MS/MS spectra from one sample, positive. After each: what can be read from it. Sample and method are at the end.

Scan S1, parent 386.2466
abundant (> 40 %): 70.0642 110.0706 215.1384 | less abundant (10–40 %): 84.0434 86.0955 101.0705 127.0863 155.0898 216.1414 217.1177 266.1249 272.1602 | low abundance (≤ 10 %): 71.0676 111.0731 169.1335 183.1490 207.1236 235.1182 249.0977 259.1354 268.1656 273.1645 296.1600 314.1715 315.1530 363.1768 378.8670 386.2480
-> C18H33N4O5+; most likely C18H32N4O5 as [M+H]+. No structure assigned. The selected precursor is its M+1 isotope peak. Confidence 0.90. Eluted at 185 s.

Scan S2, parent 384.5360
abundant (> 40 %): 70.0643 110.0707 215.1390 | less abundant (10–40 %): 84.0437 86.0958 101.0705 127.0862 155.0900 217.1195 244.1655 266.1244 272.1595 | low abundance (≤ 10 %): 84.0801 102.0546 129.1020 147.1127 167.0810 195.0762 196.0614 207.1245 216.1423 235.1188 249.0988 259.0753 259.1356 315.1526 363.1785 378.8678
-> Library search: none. No formula scored well. By mass alone: 167.0810 C8H11N2O2+, 147.1127 C6H15N2O2+, 127.0862 C6H11N2O+, 110.0707 C5H8N3+, 102.0546 C4H8NO2+, 101.0705 C4H9N2O+, 86.0958 C5H12N+, 84.0801 C5H10N+, 84.0437 C4H6NO+. Often a marker: 110.0707 (histidine immonium), 84.0437 (glutamate or glutamine fragment); isomers are possible. Eluted at 185 s.

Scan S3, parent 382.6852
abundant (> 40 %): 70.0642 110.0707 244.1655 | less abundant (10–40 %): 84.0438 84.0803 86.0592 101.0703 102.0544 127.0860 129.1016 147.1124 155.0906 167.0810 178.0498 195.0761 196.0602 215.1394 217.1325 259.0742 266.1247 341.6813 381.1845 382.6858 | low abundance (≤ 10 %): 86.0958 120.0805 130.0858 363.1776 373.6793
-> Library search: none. No formula scored well. By mass alone: 167.0810 C8H11N2O2+, 147.1124 C6H15N2O2+, 130.0858 C6H12NO2+, 129.1016 C6H13N2O+, 127.0860 C6H11N2O+, 120.0805 C8H10N+, 110.0707 C5H8N3+, 102.0544 C4H8NO2+, 101.0703 C4H9N2O+, 86.0958 C5H12N+, 86.0592 C4H8NO+, 84.0803 C5H10N+, 84.0438 C4H6NO+. Often a marker: 110.0707 (histidine immonium), 84.0803 (lysine or pipecolate immonium), 84.0438 (glutamate or glutamine fragment); isomers are possible. Eluted at 187 s.

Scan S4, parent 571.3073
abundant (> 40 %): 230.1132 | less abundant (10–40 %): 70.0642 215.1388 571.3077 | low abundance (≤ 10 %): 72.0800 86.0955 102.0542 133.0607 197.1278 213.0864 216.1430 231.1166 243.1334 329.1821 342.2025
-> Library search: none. No formula scored well. Eluted at 191 s.

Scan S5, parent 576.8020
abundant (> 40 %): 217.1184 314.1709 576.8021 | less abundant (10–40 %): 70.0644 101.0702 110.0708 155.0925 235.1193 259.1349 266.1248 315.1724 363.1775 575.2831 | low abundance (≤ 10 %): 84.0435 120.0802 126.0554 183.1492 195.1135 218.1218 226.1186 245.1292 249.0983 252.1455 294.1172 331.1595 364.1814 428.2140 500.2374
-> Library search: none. No formula scored well. By mass alone: 155.0925 C6H11N4O+, 120.0802 C8H10N+, 110.0708 C5H8N3+, 101.0702 C4H9N2O+, 84.0435 C4H6NO+, 70.0644 C4H8N+. Often a marker: 110.0708 (histidine immonium), 70.0644 (proline immonium); isomers are possible. Eluted at 192 s.

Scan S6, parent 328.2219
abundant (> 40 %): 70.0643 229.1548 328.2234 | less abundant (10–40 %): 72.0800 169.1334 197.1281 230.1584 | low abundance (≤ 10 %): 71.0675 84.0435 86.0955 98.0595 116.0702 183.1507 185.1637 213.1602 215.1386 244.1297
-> Ion formula C16H30N3O4+; adduct and structure open. Confidence 1.00. Eluted at 197 s.
Peak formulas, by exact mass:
  328.2234: C16H30N3O4+ (precursor)
  197.1281: C10H17N2O2+ loss of C6H13NO2
  185.1637: C10H21N2O+ loss of C6H9NO3
  169.1334: C9H17N2O+ loss of C7H13NO3
  86.0955: C5H12N+
  72.0800: C4H10N+
  70.0643: C4H8N+

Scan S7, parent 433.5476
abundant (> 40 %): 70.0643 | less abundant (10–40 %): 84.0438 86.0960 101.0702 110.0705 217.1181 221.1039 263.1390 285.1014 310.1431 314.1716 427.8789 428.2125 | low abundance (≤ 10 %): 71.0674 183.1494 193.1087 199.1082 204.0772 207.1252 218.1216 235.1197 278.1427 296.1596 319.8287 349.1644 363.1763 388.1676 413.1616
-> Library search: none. No formula scored well. By mass alone: 110.0705 C5H8N3+, 101.0702 C4H9N2O+, 86.0960 C5H12N+, 84.0438 C4H6NO+. Often a marker: 110.0705 (histidine immonium), 84.0438 (glutamate or glutamine fragment); isomers are possible. Eluted at 199 s.

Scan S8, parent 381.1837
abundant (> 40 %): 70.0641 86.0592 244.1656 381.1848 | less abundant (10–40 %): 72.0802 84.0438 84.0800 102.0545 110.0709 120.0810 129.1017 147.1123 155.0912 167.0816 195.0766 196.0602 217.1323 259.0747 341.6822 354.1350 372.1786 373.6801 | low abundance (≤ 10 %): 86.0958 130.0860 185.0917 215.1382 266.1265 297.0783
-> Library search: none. No formula scored well. By mass alone: 147.1123 C6H15N2O2+, 130.0860 C6H12NO2+, 129.1017 C6H13N2O+, 110.0709 C5H8N3+, 102.0545 C4H8NO2+, 86.0958 C5H12N+, 86.0592 C4H8NO+, 84.0800 C5H10N+, 84.0438 C4H6NO+, 72.0802 C4H10N+. Often a marker: 110.0709 (histidine immonium), 84.0800 (lysine or pipecolate immonium), 84.0438 (glutamate or glutamine fragment); isomers are possible. Eluted at 201 s.

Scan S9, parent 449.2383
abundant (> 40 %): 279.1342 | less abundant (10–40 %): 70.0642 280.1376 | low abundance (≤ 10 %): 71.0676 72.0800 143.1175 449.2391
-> C22H33N4O6+; most likely C22H32N4O6 as [M+H]+. No structure assigned. Eluted at 205 s.

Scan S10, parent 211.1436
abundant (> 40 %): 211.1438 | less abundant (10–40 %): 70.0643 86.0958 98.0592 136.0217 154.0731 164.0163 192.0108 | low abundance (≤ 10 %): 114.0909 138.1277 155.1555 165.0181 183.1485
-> Ion formula C11H19N2O2+; adduct and structure open. Confidence 1.00. Eluted at 210 s.
Peak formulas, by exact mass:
  211.1438: C11H19N2O2+ (precursor)
  183.1485: C10H19N2O+ loss of CO
  154.0731: C7H10N2O2+•
  138.1277: C9H16N+ loss of C2H3NO2
  114.0909: C6H12NO+ loss of C5H7NO
  98.0592: C5H8NO+ loss of C6H11NO
  86.0958: C5H12N+ loss of C6H7NO2
  70.0643: C4H8N+ loss of C7H11NO2

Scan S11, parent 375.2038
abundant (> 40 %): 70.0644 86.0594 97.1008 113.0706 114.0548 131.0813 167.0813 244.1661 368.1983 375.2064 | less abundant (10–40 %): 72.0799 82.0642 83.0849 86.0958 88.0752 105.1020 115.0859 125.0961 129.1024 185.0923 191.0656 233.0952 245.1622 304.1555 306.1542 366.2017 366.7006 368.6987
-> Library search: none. No formula scored well. By mass alone: 167.0813 C8H11N2O2+, 131.0813 C5H11N2O2+, 125.0961 C8H13O+, 115.0859 C5H11N2O+, 114.0548 C5H8NO2+, 113.0706 C5H9N2O+, 105.1020 C4H13N2O+, 97.1008 C7H13+, 88.0752 C4H10NO+, 86.0958 C5H12N+, 86.0594 C4H8NO+, 83.0849 C6H11+, 70.0644 C4H8N+. Often a marker: 86.0958 (leucine or isoleucine immonium), 70.0644 (proline immonium); isomers are possible. Eluted at 217 s.

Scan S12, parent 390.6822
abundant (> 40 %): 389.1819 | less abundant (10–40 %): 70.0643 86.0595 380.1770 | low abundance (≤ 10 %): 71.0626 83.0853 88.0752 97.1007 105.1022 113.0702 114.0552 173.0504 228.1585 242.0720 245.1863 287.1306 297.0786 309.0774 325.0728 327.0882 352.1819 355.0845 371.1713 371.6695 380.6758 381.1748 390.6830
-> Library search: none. No formula scored well. By mass alone: 86.0595 C4H8NO+, 70.0643 C4H8N+. Often a marker: 70.0643 (proline immonium); isomers are possible. Eluted at 222 s.

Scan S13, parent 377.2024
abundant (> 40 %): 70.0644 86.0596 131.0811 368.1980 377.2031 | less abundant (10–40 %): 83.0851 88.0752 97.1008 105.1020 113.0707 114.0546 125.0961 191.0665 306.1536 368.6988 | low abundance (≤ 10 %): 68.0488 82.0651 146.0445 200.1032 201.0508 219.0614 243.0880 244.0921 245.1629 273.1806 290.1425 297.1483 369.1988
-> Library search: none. Formula candidates: C15H29N4O7+ (68% of fragment height). Top candidate: [M+H]+ of C15H28N4O7. Assuming C15H29N4O7+: main product ions: 306.1536 C13H24NO7+, 273.1806 C13H25N2O4+, 244.0921 C9H14N3O5+, 146.0445 C5H8NO4+, 131.0811 C5H11N2O2+, 125.0961 C8H13O+, 114.0546 C5H8NO2+, 113.0707 C5H9N2O+, 105.1020 C4H13N2O+, 97.1008 C7H13+, 88.0752 C4H10NO+, 86.0596 C4H8NO+, 83.0851 C6H11+, 82.0651 C5H8N+, 70.0644 C4H8N+, 68.0488 C4H6N+. Eluted at 222 s.

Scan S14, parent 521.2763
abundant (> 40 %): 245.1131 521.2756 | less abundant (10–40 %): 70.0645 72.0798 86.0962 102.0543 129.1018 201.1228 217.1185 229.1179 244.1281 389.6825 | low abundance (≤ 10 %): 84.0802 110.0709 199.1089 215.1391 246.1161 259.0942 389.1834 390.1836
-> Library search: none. No formula scored well. By mass alone: 129.1018 C6H13N2O+, 110.0709 C5H8N3+, 102.0543 C4H8NO2+, 86.0962 C5H12N+, 84.0802 C5H10N+, 70.0645 C4H8N+. Often a marker: 86.0962 (leucine or isoleucine immonium), 84.0802 (lysine or pipecolate immonium), 70.0645 (proline immonium); isomers are possible. Eluted at 224 s.

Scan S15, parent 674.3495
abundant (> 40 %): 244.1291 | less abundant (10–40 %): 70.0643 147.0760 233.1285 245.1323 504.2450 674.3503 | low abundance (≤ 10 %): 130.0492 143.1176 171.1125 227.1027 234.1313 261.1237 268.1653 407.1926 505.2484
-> [M+H]+ of C32H47N7O9; a weak lead is CC(N)C(=O)NC(C(=O)N1CCCC1C(=O)NC(Cc1ccc(O)cc1)C(=O)N1CCCC1C(=O)NC(CCC(N)=O)C(=O)O)C(C)C or something close to it. Confidence 0.55. Eluted at 227 s.
Peak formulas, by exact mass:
  674.3503: C32H48N7O9+ (precursor)
  504.2450: C26H36N2O8+•
  227.1027: C11H11N6+
  147.0760: C5H11N2O3+
  143.1176: C7H15N2O+
  70.0643: C4H8N+
Ranked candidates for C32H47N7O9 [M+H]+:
  CC(N)C(=O)NC(C(=O)N1CCCC1C(=O)NC(Cc1ccc(O)cc1)C(=O)N1CCCC1C(=O)NC(CCC(N)=O)C(=O)O)C(C)C: 0.55
  none of these: 0.45

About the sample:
Source: Burkholderia cenocepacia
MS platform: impact II
Preparation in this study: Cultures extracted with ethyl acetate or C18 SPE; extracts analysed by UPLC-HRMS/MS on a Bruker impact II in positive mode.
Run details: extract: C18 SPE; genotype: wild type; strain: J2315; method: positive mode, impact II; medium: M9 minimal medium
Dataset: 04142022 B.cenocepacia pigment specific metabolism
